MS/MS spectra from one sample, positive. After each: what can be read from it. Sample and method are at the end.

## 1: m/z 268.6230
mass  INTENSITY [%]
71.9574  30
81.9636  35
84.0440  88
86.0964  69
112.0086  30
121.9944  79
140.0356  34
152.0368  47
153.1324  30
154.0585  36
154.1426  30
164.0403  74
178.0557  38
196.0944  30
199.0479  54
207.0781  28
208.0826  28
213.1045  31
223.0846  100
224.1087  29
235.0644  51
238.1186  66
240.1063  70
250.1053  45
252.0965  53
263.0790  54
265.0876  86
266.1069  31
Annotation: No annotation. tR 14.6 min.

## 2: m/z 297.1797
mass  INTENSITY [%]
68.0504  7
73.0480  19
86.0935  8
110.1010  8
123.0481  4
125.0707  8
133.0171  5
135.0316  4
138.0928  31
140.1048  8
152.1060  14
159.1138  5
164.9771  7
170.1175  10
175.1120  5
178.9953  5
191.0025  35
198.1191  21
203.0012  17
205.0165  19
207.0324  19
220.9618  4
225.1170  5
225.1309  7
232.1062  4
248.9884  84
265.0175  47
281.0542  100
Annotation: Ion formula probably C15H25N2O4+. This scan alone may not settle the call. Some main peaks are unassigned, so the spectrum may be mixed. tR 14.6 min.

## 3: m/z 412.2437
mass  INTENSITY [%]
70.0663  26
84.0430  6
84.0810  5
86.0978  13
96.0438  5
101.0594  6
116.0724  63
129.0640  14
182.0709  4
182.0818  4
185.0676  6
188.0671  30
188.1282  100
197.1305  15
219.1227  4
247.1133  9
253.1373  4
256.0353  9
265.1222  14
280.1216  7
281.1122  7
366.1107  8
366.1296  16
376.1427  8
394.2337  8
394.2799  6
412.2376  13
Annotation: Low-mass fragments fit 84.0810 C5H10N+, 70.0663 C4H8N+. tR 14.6 min.

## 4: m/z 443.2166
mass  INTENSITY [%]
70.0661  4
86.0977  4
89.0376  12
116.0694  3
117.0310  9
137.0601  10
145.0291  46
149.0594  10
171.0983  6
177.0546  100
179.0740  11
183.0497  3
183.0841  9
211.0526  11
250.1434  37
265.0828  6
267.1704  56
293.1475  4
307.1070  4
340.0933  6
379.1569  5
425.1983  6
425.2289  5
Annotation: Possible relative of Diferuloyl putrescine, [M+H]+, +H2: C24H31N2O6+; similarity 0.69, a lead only. tR 14.6 min.

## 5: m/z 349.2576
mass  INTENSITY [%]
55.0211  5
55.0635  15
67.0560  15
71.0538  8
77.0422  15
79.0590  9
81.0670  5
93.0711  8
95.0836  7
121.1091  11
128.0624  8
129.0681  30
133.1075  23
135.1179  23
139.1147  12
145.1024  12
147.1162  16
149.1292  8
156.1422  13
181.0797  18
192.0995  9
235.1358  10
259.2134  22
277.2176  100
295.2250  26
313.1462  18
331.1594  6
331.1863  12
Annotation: Likely formula C18H36O6 ([M+H]+, ion C18H37O6+). tR 14.6 min.

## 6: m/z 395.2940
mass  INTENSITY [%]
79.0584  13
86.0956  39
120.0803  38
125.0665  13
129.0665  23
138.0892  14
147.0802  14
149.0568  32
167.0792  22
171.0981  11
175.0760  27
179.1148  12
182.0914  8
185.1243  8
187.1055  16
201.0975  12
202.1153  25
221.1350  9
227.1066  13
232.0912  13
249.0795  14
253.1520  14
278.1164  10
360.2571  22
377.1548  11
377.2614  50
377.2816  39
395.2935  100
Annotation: Mass differences fit H2O + NH3 to 360.2571. Low-mass fragments fit 120.0803 C8H10N+, 86.0956 C5H12N+. tR 14.6 min.

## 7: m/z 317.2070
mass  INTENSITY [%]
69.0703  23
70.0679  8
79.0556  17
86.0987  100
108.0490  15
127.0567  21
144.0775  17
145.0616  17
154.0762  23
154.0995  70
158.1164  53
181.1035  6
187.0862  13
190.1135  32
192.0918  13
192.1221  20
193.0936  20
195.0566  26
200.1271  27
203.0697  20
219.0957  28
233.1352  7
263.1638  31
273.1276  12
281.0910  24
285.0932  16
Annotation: The ion is C15H29N2O5+. This scan alone may not settle the call. tR 14.7 min.

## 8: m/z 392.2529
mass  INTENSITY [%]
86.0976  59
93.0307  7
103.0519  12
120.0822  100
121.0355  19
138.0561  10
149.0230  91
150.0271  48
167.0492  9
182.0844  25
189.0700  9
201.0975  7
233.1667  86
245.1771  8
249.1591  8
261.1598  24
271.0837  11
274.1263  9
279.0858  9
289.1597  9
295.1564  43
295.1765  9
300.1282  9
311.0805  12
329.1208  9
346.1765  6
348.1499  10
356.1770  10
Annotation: Likely formula C21H33N3O4 ([M+H]+, ion C21H34N3O4+). (p = 0.98). tR 14.7 min.
Annotated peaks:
  86.0976 = C5H12N+
  138.0561 = C7H8NO2+
  149.0230 = C8H5O3+
  167.0492 = C12H7O+
  182.0844 = C12H10N2+•
  189.0700 = C15H9+
  233.1667 = C14H21N2O+
  249.1591 = C14H21N2O2+
  261.1598 = C15H21N2O2+
  295.1564 = C19H21NO2+•
Chance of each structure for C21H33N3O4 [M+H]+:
  Phe-Ile-Leu, CCC(C)C(NC(=O)C(N)Cc1ccccc1)C(=O)NC(CC(C)C)C(=O)O (0.04)
  Phe-Leu-Ile, CCC(C)C(NC(=O)C(CC(C)C)NC(=O)C(N)Cc1ccccc1)C(=O)O (0.04)
  Leu-Phe-Leu, CC(C)CC(N)C(=O)NC(Cc1ccccc1)C(=O)NC(CC(C)C)C(=O)O (0.04)
  Phe-Leu-Leu, CC(C)CC(NC(=O)C(CC(C)C)NC(=O)C(N)Cc1ccccc1)C(=O)O (0.03)
  Ile-Phe-Leu, CCC(C)C(N)C(=O)NC(Cc1ccccc1)C(=O)NC(CC(C)C)C(=O)O (0.03)
  not listed (0.82)

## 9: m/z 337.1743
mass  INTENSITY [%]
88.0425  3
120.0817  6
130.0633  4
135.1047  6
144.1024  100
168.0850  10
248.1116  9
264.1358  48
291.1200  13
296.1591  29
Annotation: Ion formula probably C17H25N2O5+. (p = 0.68). tR 14.7 min.
Annotated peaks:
  120.0817 = C8H10N+
  144.1024 = C7H14NO2+
  264.1358 = C15H20O4+•

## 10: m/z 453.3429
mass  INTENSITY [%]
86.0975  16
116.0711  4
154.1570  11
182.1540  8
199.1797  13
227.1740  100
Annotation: The ion is C24H45N4O4+. tR 14.7 min.

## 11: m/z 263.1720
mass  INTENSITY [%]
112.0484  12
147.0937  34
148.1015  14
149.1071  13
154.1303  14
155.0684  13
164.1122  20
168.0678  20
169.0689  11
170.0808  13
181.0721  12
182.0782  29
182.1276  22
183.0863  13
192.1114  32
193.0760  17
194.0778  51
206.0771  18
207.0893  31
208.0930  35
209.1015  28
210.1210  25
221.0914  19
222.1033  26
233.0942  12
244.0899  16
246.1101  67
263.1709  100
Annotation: Unassigned. tR 14.8 min.

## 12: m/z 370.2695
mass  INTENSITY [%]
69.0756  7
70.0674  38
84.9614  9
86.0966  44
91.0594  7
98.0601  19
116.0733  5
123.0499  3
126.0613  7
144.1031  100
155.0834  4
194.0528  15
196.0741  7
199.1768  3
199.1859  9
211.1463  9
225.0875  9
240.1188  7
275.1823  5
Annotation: Low-mass fragments fit 144.1031 C7H14NO2+, 86.0966 C5H12N+. tR 14.8 min.

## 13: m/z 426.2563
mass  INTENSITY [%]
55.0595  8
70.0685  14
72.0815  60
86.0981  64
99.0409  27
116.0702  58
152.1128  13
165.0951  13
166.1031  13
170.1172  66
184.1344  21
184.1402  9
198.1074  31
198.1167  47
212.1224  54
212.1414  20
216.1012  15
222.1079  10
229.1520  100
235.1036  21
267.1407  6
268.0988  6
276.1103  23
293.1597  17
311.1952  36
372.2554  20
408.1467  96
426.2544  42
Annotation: Low-mass fragments fit 116.0702 C5H10NO2+, 72.0815 C4H10N+. tR 14.8 min.

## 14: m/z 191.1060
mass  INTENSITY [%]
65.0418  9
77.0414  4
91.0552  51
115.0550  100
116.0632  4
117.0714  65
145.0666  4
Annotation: Low-mass fragments fit 115.0550 C9H7+, 91.0552 C7H7+. tR 14.8 min.

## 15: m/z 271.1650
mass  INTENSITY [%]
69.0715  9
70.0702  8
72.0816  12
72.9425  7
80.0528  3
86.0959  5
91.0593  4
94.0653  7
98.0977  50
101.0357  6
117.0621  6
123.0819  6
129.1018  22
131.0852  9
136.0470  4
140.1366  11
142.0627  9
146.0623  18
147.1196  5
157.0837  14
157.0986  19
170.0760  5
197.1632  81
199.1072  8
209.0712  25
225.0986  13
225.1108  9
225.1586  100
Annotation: Low-mass fragments fit 131.0852 C10H11+, 98.0977 C6H12N+, 94.0653 C6H8N+, 86.0959 C5H12N+, 72.0816 C4H10N+. tR 14.8 min.

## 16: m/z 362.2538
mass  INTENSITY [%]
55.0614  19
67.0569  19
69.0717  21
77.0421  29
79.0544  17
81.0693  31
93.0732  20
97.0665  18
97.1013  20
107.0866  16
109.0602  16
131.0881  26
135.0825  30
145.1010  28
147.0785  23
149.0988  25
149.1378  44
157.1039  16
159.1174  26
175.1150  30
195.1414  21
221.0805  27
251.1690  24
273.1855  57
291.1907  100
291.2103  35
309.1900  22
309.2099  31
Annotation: Ion formula probably C18H36NO6+. This spectrum alone may not be enough to confirm it. Some main peaks are unassigned, so the spectrum may be mixed. tR 14.8 min.

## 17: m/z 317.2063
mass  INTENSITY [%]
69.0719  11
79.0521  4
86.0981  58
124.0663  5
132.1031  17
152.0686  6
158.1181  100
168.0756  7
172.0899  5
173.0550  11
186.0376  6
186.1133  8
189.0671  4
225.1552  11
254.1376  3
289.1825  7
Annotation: Low-mass fragments fit 173.0550 C6H9N2O4+, 132.1031 C6H14NO2+. tR 14.9 min.

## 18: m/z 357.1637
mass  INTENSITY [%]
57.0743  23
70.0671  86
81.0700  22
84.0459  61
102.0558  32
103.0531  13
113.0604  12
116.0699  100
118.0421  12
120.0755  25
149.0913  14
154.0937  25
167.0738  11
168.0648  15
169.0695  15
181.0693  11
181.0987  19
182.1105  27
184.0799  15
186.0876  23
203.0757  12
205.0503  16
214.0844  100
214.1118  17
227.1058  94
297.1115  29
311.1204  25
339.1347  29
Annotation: Low-mass fragments fit 149.0913 C5H13N2O3+, 116.0699 C5H10NO2+, 113.0604 C6H9O2+, 102.0558 C4H8NO2+, 81.0700 C6H9+. tR 14.9 min.

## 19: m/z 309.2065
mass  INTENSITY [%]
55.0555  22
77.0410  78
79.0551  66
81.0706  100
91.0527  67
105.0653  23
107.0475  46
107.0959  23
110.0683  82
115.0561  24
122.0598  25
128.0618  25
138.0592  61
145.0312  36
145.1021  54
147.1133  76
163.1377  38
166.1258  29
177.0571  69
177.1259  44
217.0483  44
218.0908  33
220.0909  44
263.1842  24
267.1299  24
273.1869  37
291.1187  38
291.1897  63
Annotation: Mass differences fit 2 H2O to 273.1869. Low-mass fragments fit 145.1021 C11H13+, 105.0653 C3H9N2O2+, 81.0706 C6H9+, 79.0551 C6H7+. tR 14.9 min.

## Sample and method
Source given for the study: vinegar
MS platform: Agilent 5977B,  TripleTOF5600
Sample: material: commercial vinegar
Study: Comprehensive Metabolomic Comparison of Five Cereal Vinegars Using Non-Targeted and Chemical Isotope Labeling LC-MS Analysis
